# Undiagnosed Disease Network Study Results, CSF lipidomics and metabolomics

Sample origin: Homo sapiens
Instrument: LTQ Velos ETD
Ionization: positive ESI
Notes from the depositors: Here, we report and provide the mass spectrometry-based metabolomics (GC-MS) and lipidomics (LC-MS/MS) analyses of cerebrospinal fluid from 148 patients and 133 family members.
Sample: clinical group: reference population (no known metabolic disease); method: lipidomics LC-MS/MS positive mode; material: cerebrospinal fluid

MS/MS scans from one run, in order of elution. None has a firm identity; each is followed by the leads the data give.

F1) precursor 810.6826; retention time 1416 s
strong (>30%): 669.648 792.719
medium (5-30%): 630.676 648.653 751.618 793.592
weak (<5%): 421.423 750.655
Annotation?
Best ion formula, uncertain: C48H92NO8+. This scan alone may not settle the call. Much of the strong signal is not assigned to this ion.

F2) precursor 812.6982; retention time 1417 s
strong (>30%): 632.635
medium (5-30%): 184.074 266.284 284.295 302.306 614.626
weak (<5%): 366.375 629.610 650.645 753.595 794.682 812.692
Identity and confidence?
A weak lead: HexCer 42:1;O2, C48H93NO8, [M+H]+.
Fragment ions: m/z 184.074 C9H12O4+•; m/z 266.284 C18H36N+; m/z 284.295 C18H38NO+; m/z 302.306 C18H40NO2+; m/z 614.626 C42H80NO+ loss of C6H14O7; m/z 629.610 C39H81O5+ loss of C9H13NO3; m/z 632.635 C42H82NO2+ loss of C6H12O6; m/z 650.645 C42H84NO3+ loss of C6H10O5; m/z 812.692 precursor

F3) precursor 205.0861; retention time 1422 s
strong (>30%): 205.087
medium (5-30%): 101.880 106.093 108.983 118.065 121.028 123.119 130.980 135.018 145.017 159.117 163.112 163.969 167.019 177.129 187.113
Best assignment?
Best ion formula, uncertain: C12H13O3+. This scan alone may not settle the call.

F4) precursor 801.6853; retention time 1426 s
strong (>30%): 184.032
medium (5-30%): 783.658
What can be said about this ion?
A weak lead: SM 41:1;O2, C46H93N2O6P, [M+H]+.

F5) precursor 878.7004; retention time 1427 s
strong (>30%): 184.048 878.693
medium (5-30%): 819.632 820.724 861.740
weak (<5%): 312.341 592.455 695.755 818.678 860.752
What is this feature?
Best ion formula, uncertain: C52H97NO7P+. This scan alone may not settle the call. Much of the strong signal is not assigned to this ion.

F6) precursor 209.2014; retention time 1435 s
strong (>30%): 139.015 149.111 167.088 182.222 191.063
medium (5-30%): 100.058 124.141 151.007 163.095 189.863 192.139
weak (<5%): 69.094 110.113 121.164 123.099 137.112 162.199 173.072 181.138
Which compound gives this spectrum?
Composition C13H25N2+; not identified further. This scan alone may not settle the call.

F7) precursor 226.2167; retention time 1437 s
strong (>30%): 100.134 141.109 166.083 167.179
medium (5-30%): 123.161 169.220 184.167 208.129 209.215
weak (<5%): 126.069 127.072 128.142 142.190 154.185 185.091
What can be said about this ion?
Composition C14H28NO+; not identified further. This scan alone may not settle the call. Much of the strong signal is not assigned to this ion.

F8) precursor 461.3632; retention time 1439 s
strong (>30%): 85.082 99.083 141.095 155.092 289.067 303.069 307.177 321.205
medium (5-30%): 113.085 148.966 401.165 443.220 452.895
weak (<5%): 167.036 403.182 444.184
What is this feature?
Composition C29H49O4+; not identified further. This scan alone may not settle the call. Much of the strong signal is not assigned to this ion.

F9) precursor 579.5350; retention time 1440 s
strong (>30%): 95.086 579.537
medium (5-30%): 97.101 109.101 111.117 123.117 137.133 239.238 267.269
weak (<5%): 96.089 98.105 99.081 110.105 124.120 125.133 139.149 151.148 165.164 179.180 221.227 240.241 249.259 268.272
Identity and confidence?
Best ion formula, uncertain: C37H71O4+.
Fragment ions: m/z 95.086 C7H11+; m/z 97.101 C7H13+; m/z 109.101 C8H13+; m/z 111.117 C8H15+; m/z 123.117 C9H15+; m/z 125.133 C9H17+; m/z 137.133 C10H17+; m/z 151.148 C11H19+; m/z 165.164 C12H21+; m/z 221.227 C16H29+; m/z 239.238 C16H31O+; m/z 249.259 C18H33+; m/z 267.269 C18H35O+; m/z 579.537 precursor

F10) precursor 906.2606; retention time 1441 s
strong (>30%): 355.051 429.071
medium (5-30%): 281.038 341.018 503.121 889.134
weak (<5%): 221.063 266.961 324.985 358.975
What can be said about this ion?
Reads as siloxane background ion. This scan alone may not settle the call.

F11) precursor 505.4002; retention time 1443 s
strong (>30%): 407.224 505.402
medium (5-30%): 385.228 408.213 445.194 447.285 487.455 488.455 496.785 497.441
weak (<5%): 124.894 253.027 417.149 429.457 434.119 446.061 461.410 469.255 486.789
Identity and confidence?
Best ion formula, uncertain: C30H53N2O4+. This scan alone may not settle the call. Much of the strong signal is not assigned to this ion.

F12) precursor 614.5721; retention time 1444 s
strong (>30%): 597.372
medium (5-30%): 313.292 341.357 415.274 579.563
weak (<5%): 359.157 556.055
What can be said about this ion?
Best ion formula, uncertain: C37H76NO5+. This scan alone may not settle the call.

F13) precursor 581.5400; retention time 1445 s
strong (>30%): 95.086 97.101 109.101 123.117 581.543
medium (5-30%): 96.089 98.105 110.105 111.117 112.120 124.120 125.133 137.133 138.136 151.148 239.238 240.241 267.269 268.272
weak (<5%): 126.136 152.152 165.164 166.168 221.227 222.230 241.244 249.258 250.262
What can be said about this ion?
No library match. Ranked ion formulas (unconfirmed): C39H69N2O+ 0.14. Small ions: 151.148 C11H19+, 137.133 C10H17+, 125.133 C9H17+, 123.117 C9H15+, 111.117 C8H15+, 109.101 C8H13+, 97.101 C7H13+, 95.086 C7H11+.

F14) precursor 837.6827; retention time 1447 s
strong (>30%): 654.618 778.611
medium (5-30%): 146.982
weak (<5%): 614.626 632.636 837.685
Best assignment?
Likely the lipid SM 42:1;O2 (C47H95N2O6P, [M+Na]+).
Fragment ions: m/z 146.982 C2H5NaO4P+; m/z 778.611 C44H86NNaO6P+ loss of C3H9N; m/z 837.685 precursor

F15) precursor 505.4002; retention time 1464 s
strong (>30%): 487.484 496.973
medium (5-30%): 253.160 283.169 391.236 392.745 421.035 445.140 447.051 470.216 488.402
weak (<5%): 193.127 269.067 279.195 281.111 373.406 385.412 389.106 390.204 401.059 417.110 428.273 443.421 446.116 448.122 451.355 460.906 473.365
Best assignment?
Best ion formula, uncertain: C30H53N2O4+. This scan alone may not settle the call. Much of the strong signal is not assigned to this ion.

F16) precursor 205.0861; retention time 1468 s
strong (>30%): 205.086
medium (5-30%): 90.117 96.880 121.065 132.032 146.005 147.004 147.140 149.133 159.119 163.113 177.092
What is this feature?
Best ion formula, uncertain: C12H13O3+. This scan alone may not settle the call.

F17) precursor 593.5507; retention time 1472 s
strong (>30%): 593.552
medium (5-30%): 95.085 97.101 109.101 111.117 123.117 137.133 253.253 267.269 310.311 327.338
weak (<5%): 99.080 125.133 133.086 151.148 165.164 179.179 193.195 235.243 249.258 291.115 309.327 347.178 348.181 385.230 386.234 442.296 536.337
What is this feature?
Best ion formula, uncertain: C38H73O4+.
Fragment ions: m/z 95.085 C7H11+; m/z 97.101 C7H13+; m/z 109.101 C8H13+; m/z 111.117 C8H15+; m/z 123.117 C9H15+; m/z 125.133 C9H17+; m/z 137.133 C10H17+; m/z 151.148 C11H19+; m/z 165.164 C12H21+; m/z 179.179 C13H23+; m/z 235.243 C17H31+; m/z 249.258 C18H33+; m/z 253.253 C17H33O+; m/z 267.269 C18H35O+; m/z 593.552 precursor

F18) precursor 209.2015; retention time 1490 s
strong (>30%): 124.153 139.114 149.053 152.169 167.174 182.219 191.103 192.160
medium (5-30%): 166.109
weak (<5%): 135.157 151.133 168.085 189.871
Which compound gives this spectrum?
Composition C13H25N2+; not identified further. This scan alone may not settle the call. Much of the strong signal is not assigned to this ion.

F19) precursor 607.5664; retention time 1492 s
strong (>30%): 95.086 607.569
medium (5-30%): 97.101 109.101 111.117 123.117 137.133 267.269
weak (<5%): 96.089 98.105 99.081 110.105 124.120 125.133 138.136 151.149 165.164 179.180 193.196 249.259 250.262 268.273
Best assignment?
Composition C39H75O4+; not identified further. Class: Glycerolipids.
Fragment ions: m/z 95.086 C7H11+; m/z 97.101 C7H13+; m/z 109.101 C8H13+; m/z 111.117 C8H15+; m/z 123.117 C9H15+; m/z 125.133 C9H17+; m/z 137.133 C10H17+; m/z 151.149 C11H19+; m/z 165.164 C12H21+; m/z 249.259 C18H33+; m/z 267.269 C18H35O+; m/z 607.569 precursor
